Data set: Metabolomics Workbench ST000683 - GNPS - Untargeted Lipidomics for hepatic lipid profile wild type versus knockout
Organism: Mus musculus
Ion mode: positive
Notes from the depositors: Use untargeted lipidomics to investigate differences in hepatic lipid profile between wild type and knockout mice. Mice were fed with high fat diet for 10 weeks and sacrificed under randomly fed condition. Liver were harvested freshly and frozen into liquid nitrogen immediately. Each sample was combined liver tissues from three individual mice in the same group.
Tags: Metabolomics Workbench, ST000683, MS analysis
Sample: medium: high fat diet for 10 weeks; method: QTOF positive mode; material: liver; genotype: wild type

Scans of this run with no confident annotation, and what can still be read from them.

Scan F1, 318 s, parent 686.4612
mz:149.022 ab:21; mz:167.032 ab:7; mz:205.084 ab:6; mz:279.157 ab:30; mz:391.284 ab:100 = C24H39O4+; mz:429.377 ab:4; mz:545.446 ab:7; mz:571.481 ab:5; mz:686.469 ab:33 = C40H64NO8+ precursor
Assignment: Tentative composition C40H64NO8+. This ion alone may not settle the call.

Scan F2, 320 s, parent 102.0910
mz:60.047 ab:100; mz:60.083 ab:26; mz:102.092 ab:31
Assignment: Tentative composition C5H12NO+.

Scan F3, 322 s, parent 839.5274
mz:449.357 ab:2 = C23H49N2O6+; mz:623.502 ab:15; mz:626.530 ab:1; mz:650.523 ab:7; mz:663.495 ab:24; mz:781.550 ab:1; mz:781.571 ab:1; mz:822.534 ab:5; mz:839.531 ab:100 = C48H72N4NaO7+ precursor
Assignment: Tentative composition C48H72N4NaO7+. This ion alone may not settle the call.

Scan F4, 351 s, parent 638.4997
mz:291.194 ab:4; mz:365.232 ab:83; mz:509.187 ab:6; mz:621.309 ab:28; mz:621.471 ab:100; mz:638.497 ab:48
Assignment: Neutral losses: NH3 to 621.471. Candidate ion formulas, none certain: C37H68NO7+ 0.85. If right, neutral C37H64O7, [M+NH4]+. If C37H68NO7+: fragment formulas: 621.471 C37H65O7+, 365.232 C21H33O5+, 291.194 C18H27O3+. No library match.

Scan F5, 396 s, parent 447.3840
mz:169.089 ab:5; mz:405.372 ab:100 = C27H49O2+ loss of C2H2O; mz:429.375 ab:14 = C29H49O2+ loss of H2O; mz:447.386 ab:61 = C29H51O3+ precursor
Assignment: C29H51O3+; most likely C29H50O3 as [M+H]+. No structure assigned.
Structure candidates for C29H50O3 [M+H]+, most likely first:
CC1=C(C)C(=O)C2(CCC(C)CCCC(C)CCCC(C)CCCC(C)C)OC2(C)C1=O 10%
CC1=C(C)C(C)(O)C(=O)C2=C1OC(C)(CCCC(C)CCCC(C)CCCC(C)C)CC2 5%
Tocopherylquinone, CC1=C(C)C(=O)C(CCC(C)(O)CCCC(C)CCCC(C)CCCC(C)C)=C(C)C1=O 5%
CC1=C(C)C2(O)OC(C)(CCCC(C)CCCC(C)CCCC(C)C)CCC2=C(C)C1=O 4%
other 76%

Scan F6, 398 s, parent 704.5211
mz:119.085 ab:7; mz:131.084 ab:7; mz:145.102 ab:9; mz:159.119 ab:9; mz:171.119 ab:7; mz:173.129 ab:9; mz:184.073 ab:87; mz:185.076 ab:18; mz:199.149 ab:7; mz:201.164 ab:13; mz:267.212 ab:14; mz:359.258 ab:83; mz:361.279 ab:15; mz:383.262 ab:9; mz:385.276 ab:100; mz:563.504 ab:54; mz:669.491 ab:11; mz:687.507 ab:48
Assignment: Neutral losses: C2H8NO4P to 563.504. Fragments with one fitting formula: 145.102 C11H13+, 119.085 C9H11+. No formula scored well. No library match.

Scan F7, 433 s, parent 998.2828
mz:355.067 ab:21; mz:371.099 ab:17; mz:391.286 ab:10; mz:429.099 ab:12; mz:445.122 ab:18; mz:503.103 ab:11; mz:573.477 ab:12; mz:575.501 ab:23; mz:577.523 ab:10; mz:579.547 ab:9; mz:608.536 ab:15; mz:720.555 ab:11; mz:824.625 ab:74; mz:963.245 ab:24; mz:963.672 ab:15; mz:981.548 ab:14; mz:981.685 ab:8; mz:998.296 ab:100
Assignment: Reads as siloxane background ion. This scan alone may not settle the call.

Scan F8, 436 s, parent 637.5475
mz:336.262 ab:7; mz:337.270 ab:21 = C16H37N2O5+; mz:338.278 ab:34; mz:339.281 ab:37 = C23H35N2+; mz:340.286 ab:29 = C20H38NO3+; mz:341.296 ab:10 = C23H37N2+; mz:342.299 ab:5 = C20H40NO3+; mz:600.514 ab:4; mz:602.514 ab:74 = C38H68NO4+ loss of H2O + NH3; mz:620.523 ab:77 = C38H70NO5+ loss of NH3; mz:637.551 ab:100 = C38H73N2O5+ precursor
Assignment: Tentative composition C38H73N2O5+.
Structure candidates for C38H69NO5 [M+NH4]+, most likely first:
CCCCCC=CCC=CCCCCCCCC(=O)OC(CO)COC(=O)CCCCCCCC=CCCCCCCCN (in silico) 7%
CCCCCC=CCC=CCCCCCCCC(=O)OC(CCCCCCCCC)CCCCCCCC(=O)NCC(=O)O 6%
other 87%

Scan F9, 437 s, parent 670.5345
mz:293.228 ab:5 = C22H29+; mz:311.238 ab:8 = C22H31O+; mz:325.274 ab:66 = C20H37O3+; mz:339.290 ab:3 = C21H39O3+; mz:385.276 ab:18 = C25H37O3+; mz:635.508 ab:13; mz:653.506 ab:18; mz:670.543 ab:100 = C42H72NO5+ precursor
Assignment: Tentative composition C42H72NO5+.

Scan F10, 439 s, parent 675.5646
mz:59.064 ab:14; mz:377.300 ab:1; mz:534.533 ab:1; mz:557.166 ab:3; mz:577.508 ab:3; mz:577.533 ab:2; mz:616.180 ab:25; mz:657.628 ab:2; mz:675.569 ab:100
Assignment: Tentative composition C41H75N2O5+. This ion alone may not settle the call.

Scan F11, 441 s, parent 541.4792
mz:267.210 ab:30 = C20H27+; mz:285.227 ab:26; mz:313.273 ab:14 = C19H37O3+; mz:523.471 ab:100 = C33H63O4+ loss of H2O
Assignment: Tentative composition C33H65O5+.

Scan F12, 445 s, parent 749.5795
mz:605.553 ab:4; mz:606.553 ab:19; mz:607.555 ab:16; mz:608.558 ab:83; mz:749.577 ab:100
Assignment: Candidate ion formulas, none certain: C40H82N2O8P+ 0.47. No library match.

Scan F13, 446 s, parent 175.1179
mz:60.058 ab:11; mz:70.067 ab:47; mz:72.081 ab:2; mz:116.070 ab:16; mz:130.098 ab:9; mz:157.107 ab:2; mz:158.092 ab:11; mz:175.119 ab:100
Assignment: Tentative composition C6H15N4O2+. This scan alone may not settle the call.

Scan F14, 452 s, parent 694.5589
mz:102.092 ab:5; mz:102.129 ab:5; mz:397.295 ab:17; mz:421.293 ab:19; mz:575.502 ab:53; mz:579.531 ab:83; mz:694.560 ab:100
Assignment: Fragments with one fitting formula: 102.129 C6H16N+, 102.092 C5H12NO+. No formula scored well. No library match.

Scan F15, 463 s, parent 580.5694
mz:238.252 ab:6 = C16H32N+; mz:250.253 ab:40 = C17H32N+; mz:264.265 ab:8; mz:268.265 ab:6 = C17H34NO+; mz:544.542 ab:12 = C37H70NO+ loss of 2 H2O; mz:562.554 ab:100 = C37H72NO2+ loss of H2O; mz:580.566 ab:29 = C37H74NO3+ precursor
Assignment: A weak lead: Cer 37:1;O2, C37H73NO3, [M+H]+.
